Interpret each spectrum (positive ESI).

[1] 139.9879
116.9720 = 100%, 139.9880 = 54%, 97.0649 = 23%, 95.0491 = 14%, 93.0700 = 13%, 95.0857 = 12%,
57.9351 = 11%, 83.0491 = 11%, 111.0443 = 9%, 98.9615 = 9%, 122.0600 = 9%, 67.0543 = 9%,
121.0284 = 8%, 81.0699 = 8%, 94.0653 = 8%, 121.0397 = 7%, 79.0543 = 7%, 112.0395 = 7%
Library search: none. No confident formula. Elutes at 462 s.

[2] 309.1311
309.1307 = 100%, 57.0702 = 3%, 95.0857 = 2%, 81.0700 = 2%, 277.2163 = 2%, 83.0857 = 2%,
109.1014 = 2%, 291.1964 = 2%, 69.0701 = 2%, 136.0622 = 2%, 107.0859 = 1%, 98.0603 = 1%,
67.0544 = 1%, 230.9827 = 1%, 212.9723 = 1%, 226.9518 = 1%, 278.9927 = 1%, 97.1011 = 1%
Ion formula probably C14H22NaO6+. A better scan would help confirm this. Estimated probability 0.71. Elutes at 465 s.
Peak formulas, by exact mass: 57.0702 C4H9+; 67.0544 C5H7+; 69.0701 C5H9+; 81.0700 C6H9+; 83.0857 C6H11+; 95.0857 C7H11+; 97.1011 C7H13+; 107.0859 C8H11+; 109.1014 C8H13+; 309.1307 C14H22NaO6+ precursor

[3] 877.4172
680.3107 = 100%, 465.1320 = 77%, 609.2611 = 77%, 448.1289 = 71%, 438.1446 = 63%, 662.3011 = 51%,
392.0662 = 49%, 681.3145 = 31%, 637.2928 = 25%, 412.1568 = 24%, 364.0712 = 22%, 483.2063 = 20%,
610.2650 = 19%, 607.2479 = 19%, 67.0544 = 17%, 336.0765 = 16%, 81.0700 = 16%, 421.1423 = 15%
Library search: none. No confident formula. By mass alone: 81.0700 C6H9+, 67.0544 C5H7+. Elutes at 464 s.

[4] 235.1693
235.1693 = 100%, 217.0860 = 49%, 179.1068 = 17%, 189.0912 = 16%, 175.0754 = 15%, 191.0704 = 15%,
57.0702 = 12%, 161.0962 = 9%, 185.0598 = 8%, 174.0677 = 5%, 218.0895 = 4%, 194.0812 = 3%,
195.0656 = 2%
Ion C15H23O2+, likely [M+H]+ of C15H22O2; structure open. Elutes at 462 s.

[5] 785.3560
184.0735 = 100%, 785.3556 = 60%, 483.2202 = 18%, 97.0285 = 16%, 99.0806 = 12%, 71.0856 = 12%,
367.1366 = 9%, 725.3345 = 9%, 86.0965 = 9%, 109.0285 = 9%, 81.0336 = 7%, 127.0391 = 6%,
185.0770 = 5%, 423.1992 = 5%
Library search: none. No confident formula. By mass alone: 127.0391 C6H7O3+, 109.0285 C6H5O2+, 99.0806 C6H11O+, 97.0285 C5H5O2+, 86.0965 C5H12N+, 81.0336 C5H5O+, 71.0856 C5H11+. Elutes at 448 s.

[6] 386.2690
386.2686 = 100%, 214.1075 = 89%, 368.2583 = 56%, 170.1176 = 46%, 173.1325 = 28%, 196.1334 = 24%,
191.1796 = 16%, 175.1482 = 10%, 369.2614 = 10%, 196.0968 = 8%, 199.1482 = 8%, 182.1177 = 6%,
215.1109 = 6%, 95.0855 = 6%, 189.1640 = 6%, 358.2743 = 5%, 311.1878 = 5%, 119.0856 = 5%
Ion C24H36NO3+, likely [M+H]+ of C24H35NO3; structure open. Estimated probability 0.92. Elutes at 460 s.
Peak formulas, by exact mass: 95.0855 C7H11+; 119.0856 C9H11+; 170.1176 C9H16NO2+; 173.1325 C13H17+; 175.1482 C13H19+; 182.1177 C10H16NO2+; 189.1640 C14H21+; 191.1796 C14H23+; 196.0968 C10H14NO3+; 196.1334 C11H18NO2+; 199.1482 C15H19+; 358.2743 C23H36NO2+ (CO lost); 368.2583 C24H34NO2+ (H2O lost); 386.2686 C24H36NO3+ precursor

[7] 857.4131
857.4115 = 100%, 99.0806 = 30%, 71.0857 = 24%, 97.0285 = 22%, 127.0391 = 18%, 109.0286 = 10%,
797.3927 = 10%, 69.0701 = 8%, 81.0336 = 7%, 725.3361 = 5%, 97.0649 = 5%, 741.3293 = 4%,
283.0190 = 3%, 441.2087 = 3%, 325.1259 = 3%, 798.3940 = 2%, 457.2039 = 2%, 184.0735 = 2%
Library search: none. No confident formula. Mass differences fit C2H4O2 to 797.3927. By mass alone: 127.0391 C6H7O3+, 109.0286 C6H5O2+, 99.0806 C6H11O+, 97.0649 C6H9O+, 97.0285 C5H5O2+, 81.0336 C5H5O+, 71.0857 C5H11+, 69.0701 C5H9+. Elutes at 464 s.

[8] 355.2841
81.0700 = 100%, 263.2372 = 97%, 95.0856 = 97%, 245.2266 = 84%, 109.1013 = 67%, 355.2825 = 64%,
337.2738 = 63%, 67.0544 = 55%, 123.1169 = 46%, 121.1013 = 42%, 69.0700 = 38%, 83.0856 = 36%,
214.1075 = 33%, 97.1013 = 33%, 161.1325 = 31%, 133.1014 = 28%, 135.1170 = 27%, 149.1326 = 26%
Ion C21H39O4+, likely [M+H]+ of C21H38O4; structure open. Estimated probability 0.97. Elutes at 449 s.
Peak formulas, by exact mass: 67.0544 C5H7+; 69.0700 C5H9+; 81.0700 C6H9+; 83.0856 C6H11+; 95.0856 C7H11+; 97.1013 C7H13+; 109.1013 C8H13+; 121.1013 C9H13+; 123.1169 C9H15+; 133.1014 C10H13+; 135.1170 C10H15+; 149.1326 C11H17+; 161.1325 C12H17+; 245.2266 C18H29+; 263.2372 C18H31O+ (C3H8O3 lost); 337.2738 C21H37O3+ (H2O lost); 355.2825 C21H39O4+ precursor

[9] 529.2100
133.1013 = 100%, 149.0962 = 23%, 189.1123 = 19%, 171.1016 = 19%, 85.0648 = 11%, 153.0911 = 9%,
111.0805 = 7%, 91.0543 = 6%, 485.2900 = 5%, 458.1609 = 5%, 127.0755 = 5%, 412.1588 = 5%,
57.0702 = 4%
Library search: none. Candidate ion formulas, none certain: C28H34ClN2O6+, score 0.15. By mass alone: 171.1016 C9H15O3+, 153.0911 C9H13O2+, 149.0962 C10H13O+, 133.1013 C10H13+, 111.0805 C7H11O+, 91.0543 C7H7+, 85.0648 C5H9O+. Elutes at 456 s.

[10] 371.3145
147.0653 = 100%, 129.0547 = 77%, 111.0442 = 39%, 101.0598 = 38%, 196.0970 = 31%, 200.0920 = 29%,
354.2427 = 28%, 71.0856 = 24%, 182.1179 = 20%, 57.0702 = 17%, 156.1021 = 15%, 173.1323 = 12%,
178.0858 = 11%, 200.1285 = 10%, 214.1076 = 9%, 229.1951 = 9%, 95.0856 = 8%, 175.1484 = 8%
[M+H]+ of C22H42O4, probably Di(2-ethylhexyl) adipate, CCCCC(CC)COC(=O)CCCCC(=O)OCC(CC)CCCC. Likely class: Fatty Acyls. Estimated probability 0.81. Elutes at 452 s.
Ranked candidates for C22H42O4 [M+H]+: Di(2-ethylhexyl) adipate, CCCCC(CC)COC(=O)CCCCC(=O)OCC(CC)CCCC (81%); something else (19%)
Peak formulas, by exact mass: 57.0702 C4H9+ (piece *CCCC); 71.0856 C5H11+; 95.0856 C7H11+; 101.0598 C5H9O2+; 111.0442 C6H7O2+; 129.0547 C6H9O3+; 147.0653 C6H11O4+; 173.1323 C13H17+; 175.1484 C13H19+

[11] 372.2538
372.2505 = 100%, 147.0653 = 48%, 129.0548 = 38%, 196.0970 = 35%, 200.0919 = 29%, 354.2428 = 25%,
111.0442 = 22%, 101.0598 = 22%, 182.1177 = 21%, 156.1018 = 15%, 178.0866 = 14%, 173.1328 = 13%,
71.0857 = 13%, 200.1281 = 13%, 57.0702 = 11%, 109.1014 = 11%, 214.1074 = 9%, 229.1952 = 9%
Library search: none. No confident formula. Mass differences fit H2O to 354.2428. By mass alone: 173.1328 C13H17+, 156.1018 C8H14NO2+, 147.0653 C6H11O4+, 129.0548 C6H9O3+, 111.0442 C6H7O2+, 109.1014 C8H13+, 101.0598 C5H9O2+, 71.0857 C5H11+, 57.0702 C4H9+. Elutes at 449 s.

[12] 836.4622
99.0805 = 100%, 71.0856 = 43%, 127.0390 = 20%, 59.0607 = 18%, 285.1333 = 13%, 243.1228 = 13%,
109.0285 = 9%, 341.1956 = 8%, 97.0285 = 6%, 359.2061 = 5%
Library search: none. No confident formula. By mass alone: 127.0390 C6H7O3+, 109.0285 C6H5O2+, 99.0805 C6H11O+, 97.0285 C5H5O2+, 71.0856 C5H11+, 59.0607 C2H7N2+. Elutes at 461 s.

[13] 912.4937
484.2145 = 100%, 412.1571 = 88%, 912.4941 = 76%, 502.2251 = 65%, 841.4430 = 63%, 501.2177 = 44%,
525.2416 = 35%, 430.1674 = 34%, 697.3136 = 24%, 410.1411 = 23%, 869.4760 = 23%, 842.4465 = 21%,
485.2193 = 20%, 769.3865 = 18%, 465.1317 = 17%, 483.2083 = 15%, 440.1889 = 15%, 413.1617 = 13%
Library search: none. No confident formula. Elutes at 457 s.

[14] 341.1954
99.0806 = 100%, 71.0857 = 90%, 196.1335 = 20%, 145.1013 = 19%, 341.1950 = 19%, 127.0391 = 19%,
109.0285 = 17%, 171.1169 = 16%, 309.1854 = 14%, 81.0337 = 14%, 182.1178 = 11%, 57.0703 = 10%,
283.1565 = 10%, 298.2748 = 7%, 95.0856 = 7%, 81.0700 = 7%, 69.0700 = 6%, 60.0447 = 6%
Ion formula probably C18H29O6+. This ion alone may not settle the call. Estimated probability 0.56. Elutes at 462 s.
Peak formulas, by exact mass: 57.0703 C4H9+; 69.0700 C5H9+; 71.0857 C5H11+; 81.0337 C5H5O+; 81.0700 C6H9+; 95.0856 C7H11+; 99.0806 C6H11O+; 109.0285 C6H5O2+; 127.0391 C6H7O3+; 145.1013 C11H13+; 171.1169 C13H15+; 341.1950 C18H29O6+ precursor

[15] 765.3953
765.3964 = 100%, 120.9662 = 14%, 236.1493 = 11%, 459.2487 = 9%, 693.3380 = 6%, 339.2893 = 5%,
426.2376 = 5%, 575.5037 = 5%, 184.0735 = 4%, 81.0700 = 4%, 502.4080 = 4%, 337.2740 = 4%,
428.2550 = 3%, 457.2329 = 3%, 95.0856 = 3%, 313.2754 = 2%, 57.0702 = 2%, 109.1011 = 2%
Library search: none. No confident formula. By mass alone: 109.1011 C8H13+, 95.0856 C7H11+, 81.0700 C6H9+, 57.0702 C4H9+. Elutes at 463 s.

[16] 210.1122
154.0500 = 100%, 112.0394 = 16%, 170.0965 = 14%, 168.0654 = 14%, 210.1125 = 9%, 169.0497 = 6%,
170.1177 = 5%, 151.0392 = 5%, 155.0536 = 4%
Ion C11H16NO3+, likely [M+H]+ of C11H15NO3; structure open. Estimated probability 0.86. Elutes at 452 s.
Peak formulas, by exact mass: 112.0394 C5H6NO2+ (C6H10O lost); 151.0392 C8H7O3+ (C3H9N lost); 154.0500 C7H8NO3+ (C4H8 lost); 168.0654 C8H10NO3+ (C3H6 lost); 210.1125 C11H16NO3+ precursor

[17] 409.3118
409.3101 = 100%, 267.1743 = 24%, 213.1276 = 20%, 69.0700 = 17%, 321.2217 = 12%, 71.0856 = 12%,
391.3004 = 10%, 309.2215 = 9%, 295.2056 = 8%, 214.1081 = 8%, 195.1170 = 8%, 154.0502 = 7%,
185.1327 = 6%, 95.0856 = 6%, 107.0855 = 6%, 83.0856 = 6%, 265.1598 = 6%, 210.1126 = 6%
Ion formula probably C28H41O2+. A better scan would help confirm this. Estimated probability 0.78. Elutes at 460 s.
Peak formulas, by exact mass: 69.0700 C5H9+; 71.0856 C5H11+; 83.0856 C6H11+; 95.0856 C7H11+; 107.0855 C8H11+; 185.1327 C14H17+; 195.1170 C15H15+; 213.1276 C15H17O+; 265.1598 C19H21O+; 267.1743 C19H23O+; 295.2056 C21H27O+; 309.2215 C22H29O+; 321.2217 C23H29O+ (C5H12O lost); 391.3004 C28H39O+ (H2O lost); 409.3101 C28H41O2+ precursor

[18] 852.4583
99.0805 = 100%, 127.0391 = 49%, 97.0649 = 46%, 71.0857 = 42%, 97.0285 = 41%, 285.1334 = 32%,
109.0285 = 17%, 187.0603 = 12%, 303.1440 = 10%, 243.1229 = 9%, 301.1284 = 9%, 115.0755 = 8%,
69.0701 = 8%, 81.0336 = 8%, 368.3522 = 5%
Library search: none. No confident formula. By mass alone: 127.0391 C6H7O3+, 115.0755 C6H11O2+, 109.0285 C6H5O2+, 99.0805 C6H11O+, 97.0649 C6H9O+, 97.0285 C5H5O2+, 81.0336 C5H5O+, 71.0857 C5H11+, 69.0701 C5H9+. Elutes at 464 s.

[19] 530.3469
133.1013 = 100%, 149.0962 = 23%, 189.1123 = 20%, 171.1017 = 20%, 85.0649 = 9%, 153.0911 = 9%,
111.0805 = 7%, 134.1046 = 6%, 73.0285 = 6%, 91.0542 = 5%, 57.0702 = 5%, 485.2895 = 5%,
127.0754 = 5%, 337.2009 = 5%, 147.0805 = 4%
Ion C31H48NO6+, likely [M+NH4]+ of C31H44O6; structure open. Likely class: Benzene and substituted derivatives. Estimated probability 0.89. Elutes at 458 s.
Peak formulas, by exact mass: 57.0702 C4H9+; 73.0285 C3H5O2+; 85.0649 C5H9O+; 91.0542 C7H7+; 111.0805 C7H11O+; 127.0754 C7H11O2+; 133.1013 C10H13+; 147.0805 C10H11O+; 149.0962 C10H13O+; 153.0911 C9H13O2+; 171.1017 C9H15O3+; 189.1123 C9H17O4+; 337.2009 C19H29O5+; 485.2895 C29H41O6+ (C2H7N lost)

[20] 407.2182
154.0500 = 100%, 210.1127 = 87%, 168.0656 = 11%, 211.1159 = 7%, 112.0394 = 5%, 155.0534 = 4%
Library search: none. No confident formula. By mass alone: 168.0656 C8H10NO3+, 154.0500 C7H8NO3+. Elutes at 452 s.

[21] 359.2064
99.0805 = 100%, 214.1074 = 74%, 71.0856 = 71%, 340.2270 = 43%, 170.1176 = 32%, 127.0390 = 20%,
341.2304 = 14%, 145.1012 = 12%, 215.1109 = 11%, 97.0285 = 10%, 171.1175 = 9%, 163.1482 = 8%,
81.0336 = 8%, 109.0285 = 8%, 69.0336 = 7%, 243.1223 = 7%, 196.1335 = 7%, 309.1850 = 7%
Ion formula C18H31O7+; adduct and structure open. A better scan would help confirm this. Estimated probability 0.96. Elutes at 460 s.
Peak formulas, by exact mass: 69.0336 C4H5O+; 71.0856 C5H11+; 81.0336 C5H5O+; 97.0285 C5H5O2+; 99.0805 C6H11O+; 109.0285 C6H5O2+; 127.0390 C6H7O3+; 145.1012 C11H13+; 163.1482 C12H19+; 171.1175 C13H15+; 243.1223 C12H19O5+

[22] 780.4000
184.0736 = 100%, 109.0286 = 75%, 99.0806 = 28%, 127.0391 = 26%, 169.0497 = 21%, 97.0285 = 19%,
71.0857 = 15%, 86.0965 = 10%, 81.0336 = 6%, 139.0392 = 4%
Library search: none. No confident formula. By mass alone: 169.0497 C8H9O4+, 127.0391 C6H7O3+, 109.0286 C6H5O2+, 99.0806 C6H11O+, 97.0285 C5H5O2+, 86.0965 C5H12N+, 81.0336 C5H5O+, 71.0857 C5H11+. Elutes at 449 s.

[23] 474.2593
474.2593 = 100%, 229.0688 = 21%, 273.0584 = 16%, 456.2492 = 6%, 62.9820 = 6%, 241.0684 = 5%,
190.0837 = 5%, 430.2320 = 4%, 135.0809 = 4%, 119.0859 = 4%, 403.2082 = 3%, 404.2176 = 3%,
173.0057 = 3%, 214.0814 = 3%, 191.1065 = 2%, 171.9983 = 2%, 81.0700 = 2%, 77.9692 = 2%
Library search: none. No confident formula. Mass differences fit H2O to 456.2492. By mass alone: 135.0809 C9H11O+, 119.0859 C9H11+, 81.0700 C6H9+. Elutes at 447 s.

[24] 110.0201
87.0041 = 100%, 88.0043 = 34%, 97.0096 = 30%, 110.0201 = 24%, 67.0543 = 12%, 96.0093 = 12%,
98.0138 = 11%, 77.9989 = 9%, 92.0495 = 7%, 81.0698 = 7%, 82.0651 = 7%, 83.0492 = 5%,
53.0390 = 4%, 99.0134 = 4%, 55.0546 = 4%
Reads as magnesium adduct ion (MgC2H4N3O+). A better scan would help confirm this. Estimated probability 0.89. Elutes at 454 s.

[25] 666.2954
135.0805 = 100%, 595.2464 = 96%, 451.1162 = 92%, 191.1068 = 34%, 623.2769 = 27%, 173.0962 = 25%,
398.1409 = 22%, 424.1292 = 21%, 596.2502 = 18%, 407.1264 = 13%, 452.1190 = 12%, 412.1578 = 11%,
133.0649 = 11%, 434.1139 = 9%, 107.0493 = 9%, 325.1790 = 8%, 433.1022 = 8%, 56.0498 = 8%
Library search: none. No confident formula. By mass alone: 135.0805 C9H11O+, 107.0493 C7H7O+, 56.0498 C3H6N+. Elutes at 454 s.

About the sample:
Mass spectrometer: Q Exactive
Run type: blank
Method: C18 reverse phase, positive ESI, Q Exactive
Title: Chemical and Genetic Fungal Diversity
Keywords: LCMS, ALTERNARIA
